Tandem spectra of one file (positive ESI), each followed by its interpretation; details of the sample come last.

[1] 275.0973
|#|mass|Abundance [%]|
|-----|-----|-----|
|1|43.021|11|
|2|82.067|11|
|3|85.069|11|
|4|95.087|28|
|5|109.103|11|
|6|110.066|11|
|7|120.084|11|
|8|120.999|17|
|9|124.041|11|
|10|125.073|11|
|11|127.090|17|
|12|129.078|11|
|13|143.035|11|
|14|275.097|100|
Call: Fragments with one fitting formula: 109.103 C8H13+, 95.087 C7H11+, 82.067 C5H8N+. tR 2.5 min.

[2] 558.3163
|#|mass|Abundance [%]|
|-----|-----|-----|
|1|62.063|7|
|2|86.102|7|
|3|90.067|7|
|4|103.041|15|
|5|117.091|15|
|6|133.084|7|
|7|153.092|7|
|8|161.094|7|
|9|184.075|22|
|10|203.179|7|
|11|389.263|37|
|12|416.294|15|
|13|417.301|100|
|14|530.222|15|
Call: Tentative composition C28H49NO8P+. Estimated probability 0.57. tR 2.5 min.
Annotated peaks: 103.041 C4H7O3+ | 117.091 C6H13O2+ | 153.092 C9H13O2+ | 184.075 C5H15NO4P+ | 203.179 C15H23+ | 416.294 C22H43NO4P+ | 417.301 C26H41O4+

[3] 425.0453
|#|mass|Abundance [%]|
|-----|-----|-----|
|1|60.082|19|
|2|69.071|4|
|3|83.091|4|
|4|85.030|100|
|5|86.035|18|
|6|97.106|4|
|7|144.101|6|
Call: Fragments with one fitting formula: 85.030 C4H5O2+, 60.082 C3H10N+. Possible markers: 85.030 (the acylcarnitine marker). tR 2.5 min.

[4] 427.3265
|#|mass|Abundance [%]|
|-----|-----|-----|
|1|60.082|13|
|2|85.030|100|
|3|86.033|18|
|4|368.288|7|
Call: Fragments with one fitting formula: 85.030 C4H5O2+, 60.082 C3H10N+. Possible markers: 85.030 (the acylcarnitine marker). tR 2.5 min.

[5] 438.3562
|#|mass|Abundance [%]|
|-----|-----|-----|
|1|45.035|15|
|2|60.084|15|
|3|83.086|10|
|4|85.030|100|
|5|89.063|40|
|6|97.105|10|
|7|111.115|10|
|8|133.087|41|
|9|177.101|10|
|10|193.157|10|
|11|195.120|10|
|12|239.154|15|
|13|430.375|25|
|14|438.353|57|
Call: Fragments with one fitting formula: 85.030 C4H5O2+, 83.086 C6H11+, 45.035 C2H5O+. tR 2.6 min.

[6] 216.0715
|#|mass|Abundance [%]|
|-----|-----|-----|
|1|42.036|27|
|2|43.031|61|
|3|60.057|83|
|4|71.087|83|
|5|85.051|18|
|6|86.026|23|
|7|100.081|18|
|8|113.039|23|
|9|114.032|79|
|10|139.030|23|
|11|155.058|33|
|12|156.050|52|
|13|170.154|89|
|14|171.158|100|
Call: Fragments with one fitting formula: 86.026 C3H4NO2+, 71.087 C5H11+. tR 2.6 min.

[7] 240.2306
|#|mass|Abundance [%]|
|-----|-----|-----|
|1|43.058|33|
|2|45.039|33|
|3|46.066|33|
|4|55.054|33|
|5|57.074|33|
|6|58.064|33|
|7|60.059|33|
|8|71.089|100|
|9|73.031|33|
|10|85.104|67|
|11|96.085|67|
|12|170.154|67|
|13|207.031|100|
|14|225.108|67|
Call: Tentative composition C15H30NO+. May be an in-source fragment. Some main peaks are unassigned, so the spectrum may be mixed. tR 2.6 min.

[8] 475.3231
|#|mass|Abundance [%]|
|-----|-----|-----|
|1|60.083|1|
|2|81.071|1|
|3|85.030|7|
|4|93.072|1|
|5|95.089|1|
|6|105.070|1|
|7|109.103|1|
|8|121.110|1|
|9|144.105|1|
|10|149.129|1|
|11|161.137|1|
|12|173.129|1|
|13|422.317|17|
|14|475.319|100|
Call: Fragments with one fitting formula: 144.105 C7H14NO2+, 109.103 C8H13+, 85.030 C4H5O2+, 81.071 C6H9+. tR 2.6 min.

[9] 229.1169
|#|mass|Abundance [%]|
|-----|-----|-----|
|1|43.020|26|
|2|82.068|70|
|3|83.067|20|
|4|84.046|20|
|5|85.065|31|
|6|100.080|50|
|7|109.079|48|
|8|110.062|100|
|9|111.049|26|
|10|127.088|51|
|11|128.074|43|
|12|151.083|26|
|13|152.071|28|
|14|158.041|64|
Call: Tentative composition C10H17N2O4+. Another ion of the same compound would help confirm this. Some main peaks are unassigned, so the spectrum may be mixed. tR 2.6 min.

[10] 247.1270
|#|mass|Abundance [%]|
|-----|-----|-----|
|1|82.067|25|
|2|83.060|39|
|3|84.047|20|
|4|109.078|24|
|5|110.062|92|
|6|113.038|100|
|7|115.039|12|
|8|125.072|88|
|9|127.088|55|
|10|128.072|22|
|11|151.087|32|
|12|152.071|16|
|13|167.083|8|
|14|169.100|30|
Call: C10H19N2O5+; most likely C10H18N2O5 as [M+H]+. No structure assigned. Estimated probability 0.89. tR 2.6 min.
Chance of each structure for C10H18N2O5 [M+H]+: 13% CC(=O)NC1C(O)OC(C)C(O)C1NC(C)=O | 11% 2,4-diacetamido-2,4,6-trideoxy-altrose, CC(=O)NC1C(C)OC(O)C(NC(C)=O)C1O | 76% something else
Annotated peaks: 82.067 C5H8N+ | 83.060 C4H7N2+ | 109.078 C6H9N2+ | 110.062 C6H8NO+ | 125.072 C6H9N2O+ | 127.088 C6H11N2O+ | 128.072 C6H10NO2+ | 151.087 C8H11N2O+ | 152.071 C8H10NO2+ | 167.083 C8H11N2O2+ | 169.100 C8H13N2O2+

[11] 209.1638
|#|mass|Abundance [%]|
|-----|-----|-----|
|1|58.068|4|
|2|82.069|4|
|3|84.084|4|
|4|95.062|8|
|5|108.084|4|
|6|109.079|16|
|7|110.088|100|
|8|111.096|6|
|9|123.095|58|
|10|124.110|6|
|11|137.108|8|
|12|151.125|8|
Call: Fragments with one fitting formula: 151.125 C9H15N2+. tR 2.6 min.

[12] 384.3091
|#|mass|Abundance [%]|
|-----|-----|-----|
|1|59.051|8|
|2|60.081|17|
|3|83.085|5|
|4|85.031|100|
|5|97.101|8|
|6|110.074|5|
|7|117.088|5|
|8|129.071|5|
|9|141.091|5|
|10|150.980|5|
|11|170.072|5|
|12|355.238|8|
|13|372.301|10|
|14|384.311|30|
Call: Tentative composition C22H42NO4+. Some main peaks are unassigned, so the spectrum may be mixed. tR 2.6 min.

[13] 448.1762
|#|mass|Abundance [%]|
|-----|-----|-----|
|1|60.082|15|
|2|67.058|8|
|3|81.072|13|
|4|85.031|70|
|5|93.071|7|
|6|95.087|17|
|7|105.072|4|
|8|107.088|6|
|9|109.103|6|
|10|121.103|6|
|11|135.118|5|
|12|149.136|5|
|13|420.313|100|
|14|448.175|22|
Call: Fragments with one fitting formula: 121.103 C9H13+, 109.103 C8H13+, 95.087 C7H11+, 93.071 C7H9+, 81.072 C6H9+, 60.082 C3H10N+. The spectrum may be mixed. tR 2.6 min.

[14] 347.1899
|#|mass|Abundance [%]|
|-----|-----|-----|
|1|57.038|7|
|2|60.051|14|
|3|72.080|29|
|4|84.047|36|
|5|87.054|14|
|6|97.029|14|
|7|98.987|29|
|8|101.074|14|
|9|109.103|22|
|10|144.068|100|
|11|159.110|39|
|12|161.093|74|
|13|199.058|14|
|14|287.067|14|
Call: Fragments with one fitting formula: 109.103 C8H13+, 87.054 C3H7N2O+, 72.080 C4H10N+. tR 2.6 min.

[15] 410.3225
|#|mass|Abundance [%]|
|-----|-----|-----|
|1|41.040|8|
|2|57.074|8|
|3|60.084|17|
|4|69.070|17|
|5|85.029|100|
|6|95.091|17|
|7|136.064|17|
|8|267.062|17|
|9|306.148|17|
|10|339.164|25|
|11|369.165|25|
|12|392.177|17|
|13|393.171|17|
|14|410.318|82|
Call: A weak lead: CAR 17:1;O, C24H45NO5, [M+H-H2O]+. tR 2.6 min.

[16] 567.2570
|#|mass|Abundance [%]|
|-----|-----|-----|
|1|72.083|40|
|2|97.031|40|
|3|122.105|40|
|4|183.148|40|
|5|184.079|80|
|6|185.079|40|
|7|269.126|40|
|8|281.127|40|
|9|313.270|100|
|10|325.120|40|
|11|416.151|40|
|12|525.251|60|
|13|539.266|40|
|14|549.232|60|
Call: Neutral losses: CO to 539.266, C2H2O to 525.251. Fragments with one fitting formula: 72.083 C4H10N+. tR 2.6 min.

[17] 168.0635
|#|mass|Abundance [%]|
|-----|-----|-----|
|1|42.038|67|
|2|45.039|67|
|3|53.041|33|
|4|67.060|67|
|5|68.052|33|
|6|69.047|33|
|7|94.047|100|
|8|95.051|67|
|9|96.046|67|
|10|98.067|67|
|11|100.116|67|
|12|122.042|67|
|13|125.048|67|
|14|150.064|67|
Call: Tentative composition C8H10NO3+. Another ion of the same compound would help confirm this. Some main peaks are unassigned, so the spectrum may be mixed. tR 2.6 min.

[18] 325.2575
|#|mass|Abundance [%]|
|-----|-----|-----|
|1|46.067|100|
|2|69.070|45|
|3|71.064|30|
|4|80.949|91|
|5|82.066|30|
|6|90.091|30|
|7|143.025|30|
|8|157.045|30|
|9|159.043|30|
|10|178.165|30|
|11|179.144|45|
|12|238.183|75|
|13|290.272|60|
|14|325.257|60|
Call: Fragments with one fitting formula: 90.091 C4H12NO+, 69.070 C5H9+, 46.067 C2H8N+. tR 2.6 min.

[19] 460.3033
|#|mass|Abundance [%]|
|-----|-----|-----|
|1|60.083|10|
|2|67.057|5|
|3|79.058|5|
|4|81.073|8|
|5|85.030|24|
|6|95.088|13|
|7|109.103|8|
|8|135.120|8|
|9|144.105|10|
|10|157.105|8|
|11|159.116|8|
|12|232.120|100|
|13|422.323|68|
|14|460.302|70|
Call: Fragments with one fitting formula: 109.103 C8H13+, 85.030 C4H5O2+. tR 2.6 min.

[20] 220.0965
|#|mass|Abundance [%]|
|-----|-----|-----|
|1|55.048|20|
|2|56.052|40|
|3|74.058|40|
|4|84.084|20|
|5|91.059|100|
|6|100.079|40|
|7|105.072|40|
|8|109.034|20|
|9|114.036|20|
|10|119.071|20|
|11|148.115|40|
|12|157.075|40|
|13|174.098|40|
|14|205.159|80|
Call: Tentative composition C12H14NO3+. Some main peaks are unassigned, so the spectrum may be mixed. tR 2.6 min.

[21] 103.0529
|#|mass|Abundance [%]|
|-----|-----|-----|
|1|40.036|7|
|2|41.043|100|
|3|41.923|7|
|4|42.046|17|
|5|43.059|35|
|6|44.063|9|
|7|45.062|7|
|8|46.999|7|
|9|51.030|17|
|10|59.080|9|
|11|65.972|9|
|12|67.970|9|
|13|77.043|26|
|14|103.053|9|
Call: The ion is C8H7+. May be an in-source fragment. Some main peaks are unassigned, so the spectrum may be mixed. The spectrum may be mixed. tR 2.6 min.

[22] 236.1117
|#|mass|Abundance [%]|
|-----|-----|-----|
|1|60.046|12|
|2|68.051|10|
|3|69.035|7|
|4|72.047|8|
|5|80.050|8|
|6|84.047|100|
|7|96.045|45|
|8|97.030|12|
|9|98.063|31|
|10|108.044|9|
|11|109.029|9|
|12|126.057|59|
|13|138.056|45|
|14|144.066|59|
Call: The ion is C9H18NO6+. Estimated probability 1.00. tR 2.7 min.
Annotated peaks: 60.046 C2H6NO+ | 68.051 C4H6N+ | 69.035 C4H5O+ | 80.050 C5H6N+ | 96.045 C5H6NO+ | 97.030 C5H5O2+ | 108.044 C6H6NO+ | 109.029 C6H5O2+ | 126.057 C6H8NO2+ | 138.056 C7H8NO2+ | 144.066 C6H10NO3+

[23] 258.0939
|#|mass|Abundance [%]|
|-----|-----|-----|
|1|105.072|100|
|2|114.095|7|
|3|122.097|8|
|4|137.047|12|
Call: Likely Methyl 2-acetamido-2-deoxy-glucopyranoside, COC1OC(CO)C(O)C(O)C1NC(C)=O or a close isomer (C9H17NO6, [M+Na]+). Another ion of the same compound would help confirm this. Estimated probability 0.78. tR 2.7 min.
Annotated peaks: 105.072 C8H9+ | 122.097 C8H12N+

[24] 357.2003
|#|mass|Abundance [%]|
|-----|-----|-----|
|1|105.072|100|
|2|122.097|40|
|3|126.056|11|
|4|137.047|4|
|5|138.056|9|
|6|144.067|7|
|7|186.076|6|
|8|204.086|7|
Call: Candidate ion formulas, none certain: C17H29N2O6+ (73% of fragment height). tR 2.7 min.

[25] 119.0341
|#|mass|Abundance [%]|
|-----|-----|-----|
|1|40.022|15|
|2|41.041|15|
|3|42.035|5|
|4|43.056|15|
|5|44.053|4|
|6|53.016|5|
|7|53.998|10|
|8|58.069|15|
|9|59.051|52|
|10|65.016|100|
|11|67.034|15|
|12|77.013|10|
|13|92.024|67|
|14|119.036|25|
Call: Tentative composition C5H3N4+. This spectrum alone may not be enough to confirm it. Some main peaks are unassigned, so the spectrum may be mixed. tR 2.7 min.

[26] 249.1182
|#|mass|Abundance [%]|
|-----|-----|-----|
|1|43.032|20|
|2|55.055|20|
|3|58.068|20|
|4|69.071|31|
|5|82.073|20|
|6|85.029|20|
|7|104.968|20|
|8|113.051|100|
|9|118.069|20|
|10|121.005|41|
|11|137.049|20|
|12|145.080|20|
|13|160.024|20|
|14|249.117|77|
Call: Fragments with one fitting formula: 69.071 C5H9+, 55.055 C4H7+. tR 2.7 min.

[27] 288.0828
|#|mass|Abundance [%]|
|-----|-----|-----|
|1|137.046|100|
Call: Tentative composition C13H15NNaO5+. Another ion of the same compound would help confirm this. Estimated probability 0.75. tR 2.7 min.
Annotated peaks: 137.046 C4H9O5+

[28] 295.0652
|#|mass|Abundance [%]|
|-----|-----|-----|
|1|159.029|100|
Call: The ion is C10H8N8NaO2+. Another ion of the same compound would help confirm this. Estimated probability 0.96. tR 2.7 min.
Annotated peaks: 159.029 C5H4N4NaO+

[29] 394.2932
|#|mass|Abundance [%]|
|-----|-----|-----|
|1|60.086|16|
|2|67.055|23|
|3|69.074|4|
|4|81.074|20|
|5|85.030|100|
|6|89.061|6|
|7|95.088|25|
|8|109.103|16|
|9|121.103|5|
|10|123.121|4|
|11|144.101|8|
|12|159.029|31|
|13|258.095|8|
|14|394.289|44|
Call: Probably CAR 14:0, C21H41NO4, as [M+Na]+. Another ion of the same compound would help confirm this. Estimated probability 0.71. tR 2.7 min.
Annotated peaks: 67.055 C5H7+ | 85.030 C4H5O2+ | 109.103 C8H13+ | 121.103 C9H13+

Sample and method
Source: Haliotis discus hannai
Mass spectrometer: ABI Sciex 5600 TripleTOF
Study design: Juvenile Pacific abalone were acclimated at 10 °C or 30 °C for 62 days, then exposed to acute 31 °C heat stress. Hepatopancreas metabolomes were compared before and after heat exposure to study metabolic adaptation to heat.
Sample metadata: acclimation: 30 °C for 62 days; treatment: 31 °C acute heat for 3 hours; method: positive ion mode, HILIC; material: hepatopancreas; heat exposure: group H exposure to 31°C for 3hours
Project: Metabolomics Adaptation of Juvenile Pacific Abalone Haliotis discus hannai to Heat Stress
